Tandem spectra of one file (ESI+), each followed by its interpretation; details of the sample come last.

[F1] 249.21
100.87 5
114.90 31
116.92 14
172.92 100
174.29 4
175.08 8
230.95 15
Ion formula probably C13H29O4+. This spectrum alone may not be enough to confirm it. It comes off at 3156 s. CE 35.

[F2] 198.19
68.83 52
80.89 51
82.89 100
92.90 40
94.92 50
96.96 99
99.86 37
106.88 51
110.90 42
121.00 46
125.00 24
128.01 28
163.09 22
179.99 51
Ion formula probably C12H24NO+. This spectrum alone may not be enough to confirm it. It comes off at 3199 s. CE 35.

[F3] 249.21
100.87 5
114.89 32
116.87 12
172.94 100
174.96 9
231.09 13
Ion formula probably C13H29O4+. This spectrum alone may not be enough to confirm it. It comes off at 3330 s. CE 35.

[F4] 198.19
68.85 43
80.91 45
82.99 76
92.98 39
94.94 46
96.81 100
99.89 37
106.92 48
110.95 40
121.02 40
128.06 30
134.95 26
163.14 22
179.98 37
Ion formula probably C12H24NO+. This spectrum alone may not be enough to confirm it. It comes off at 3172 s. CE 35.

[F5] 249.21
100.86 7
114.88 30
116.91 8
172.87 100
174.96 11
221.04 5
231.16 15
Ion formula probably C13H29O4+. This spectrum alone may not be enough to confirm it. It comes off at 3284 s. CE 35.

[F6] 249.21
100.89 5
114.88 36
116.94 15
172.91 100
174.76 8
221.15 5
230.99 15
Ion formula probably C13H29O4+. This spectrum alone may not be enough to confirm it. It comes off at 3231 s. CE 35.

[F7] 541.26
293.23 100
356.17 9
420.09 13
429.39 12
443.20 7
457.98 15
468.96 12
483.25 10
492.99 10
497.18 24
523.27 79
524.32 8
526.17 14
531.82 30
Ion formula probably C28H37N4O7+. This spectrum alone may not be enough to confirm it. It comes off at 3270 s. CE 35.

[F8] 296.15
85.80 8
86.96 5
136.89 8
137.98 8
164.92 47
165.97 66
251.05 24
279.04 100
Ion formula probably C15H22NO5+. This spectrum alone may not be enough to confirm it. It comes off at 3362 s. CE 35.

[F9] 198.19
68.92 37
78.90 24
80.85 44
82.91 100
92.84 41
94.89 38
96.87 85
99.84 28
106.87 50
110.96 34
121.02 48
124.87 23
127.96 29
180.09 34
Ion formula probably C12H24NO+. This spectrum alone may not be enough to confirm it. It comes off at 3196 s. CE 35.

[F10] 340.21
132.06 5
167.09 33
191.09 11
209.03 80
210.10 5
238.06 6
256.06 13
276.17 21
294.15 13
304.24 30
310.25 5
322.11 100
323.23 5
Ion formula probably C18H30NO5+. This spectrum alone may not be enough to confirm it. It comes off at 3168 s. CE 35.

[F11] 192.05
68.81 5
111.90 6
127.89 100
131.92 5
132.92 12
Ion formula probably C7H14NOS2+. This spectrum alone may not be enough to confirm it. It comes off at 3318 s. CE 35.

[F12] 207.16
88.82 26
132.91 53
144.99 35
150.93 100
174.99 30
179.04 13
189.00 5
Ion formula probably C10H23O4+. This spectrum alone may not be enough to confirm it. It comes off at 3195 s. CE 35.

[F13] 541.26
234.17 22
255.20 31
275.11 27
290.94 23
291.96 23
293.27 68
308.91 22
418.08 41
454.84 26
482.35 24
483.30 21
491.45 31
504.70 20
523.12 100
Ion formula probably C25H42NaO11+. This spectrum alone may not be enough to confirm it. It comes off at 3329 s. CE 35.

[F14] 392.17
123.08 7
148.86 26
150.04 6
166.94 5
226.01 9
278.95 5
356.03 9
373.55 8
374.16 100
Ion formula probably C20H26NO7+. This spectrum alone may not be enough to confirm it. It comes off at 3263 s. CE 35.

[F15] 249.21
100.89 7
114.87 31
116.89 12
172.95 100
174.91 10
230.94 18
Ion formula probably C13H29O4+. This spectrum alone may not be enough to confirm it. It comes off at 3362 s. CE 35.

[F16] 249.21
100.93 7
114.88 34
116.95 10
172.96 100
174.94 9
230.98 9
Ion formula probably C13H29O4+. This spectrum alone may not be enough to confirm it. It comes off at 3337 s. CE 35.

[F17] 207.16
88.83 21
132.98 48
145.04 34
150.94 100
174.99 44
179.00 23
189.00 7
Ion formula probably C10H23O4+. This spectrum alone may not be enough to confirm it. It comes off at 3193 s. CE 35.

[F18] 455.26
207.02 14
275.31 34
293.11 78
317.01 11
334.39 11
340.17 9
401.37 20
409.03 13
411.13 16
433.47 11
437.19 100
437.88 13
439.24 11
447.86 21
Ion formula probably C24H39O8+. This spectrum alone may not be enough to confirm it. It comes off at 3129 s. CE 35.

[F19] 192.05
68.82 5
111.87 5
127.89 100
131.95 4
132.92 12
Ion formula probably C7H14NOS2+. This spectrum alone may not be enough to confirm it. It comes off at 3317 s. CE 35.

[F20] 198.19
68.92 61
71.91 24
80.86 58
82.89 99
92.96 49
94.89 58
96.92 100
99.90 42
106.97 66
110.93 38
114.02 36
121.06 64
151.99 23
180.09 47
Ion formula probably C12H24NO+. This spectrum alone may not be enough to confirm it. It comes off at 3044 s. CE 35.

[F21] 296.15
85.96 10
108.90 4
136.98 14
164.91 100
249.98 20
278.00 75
Ion formula probably C15H22NO5+. This spectrum alone may not be enough to confirm it. It comes off at 3358 s. CE 35.

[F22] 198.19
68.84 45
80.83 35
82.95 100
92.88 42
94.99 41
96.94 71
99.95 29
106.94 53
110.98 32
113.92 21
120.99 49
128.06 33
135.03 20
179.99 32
Ion formula probably C12H24NO+. This spectrum alone may not be enough to confirm it. It comes off at 3043 s. CE 35.

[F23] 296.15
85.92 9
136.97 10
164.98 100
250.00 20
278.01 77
Ion formula probably C15H22NO5+. This spectrum alone may not be enough to confirm it. It comes off at 3354 s. CE 35.

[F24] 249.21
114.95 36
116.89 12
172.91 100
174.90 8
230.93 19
Ion formula probably C13H29O4+. This spectrum alone may not be enough to confirm it. It comes off at 3181 s. CE 35.

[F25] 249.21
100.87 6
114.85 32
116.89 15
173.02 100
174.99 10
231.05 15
Ion formula probably C13H29O4+. This spectrum alone may not be enough to confirm it. It comes off at 3157 s. CE 35.

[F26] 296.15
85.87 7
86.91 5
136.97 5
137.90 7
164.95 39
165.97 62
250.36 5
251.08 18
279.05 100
Ion formula probably C15H22NO5+. This spectrum alone may not be enough to confirm it. It comes off at 3371 s. CE 35.

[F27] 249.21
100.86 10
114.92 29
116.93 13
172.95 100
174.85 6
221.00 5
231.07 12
Ion formula probably C13H29O4+. This spectrum alone may not be enough to confirm it. It comes off at 3358 s. CE 35.

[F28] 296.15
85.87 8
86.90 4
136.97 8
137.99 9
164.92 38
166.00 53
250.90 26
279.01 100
Ion formula probably C15H22NO5+. This spectrum alone may not be enough to confirm it. It comes off at 3367 s. CE 35.

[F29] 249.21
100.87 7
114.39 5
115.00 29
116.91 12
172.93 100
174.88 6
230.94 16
Ion formula probably C13H29O4+. This spectrum alone may not be enough to confirm it. It comes off at 3188 s. CE 35.

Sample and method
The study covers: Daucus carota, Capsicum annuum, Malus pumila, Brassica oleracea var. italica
MS platform: LTQ-FT (Thermo Fisher Scientific)
Sample: isolate: KDRI2022_SE62_KP005; tissue: shoot; organism: Brassica rapa var. pekinensis
Study: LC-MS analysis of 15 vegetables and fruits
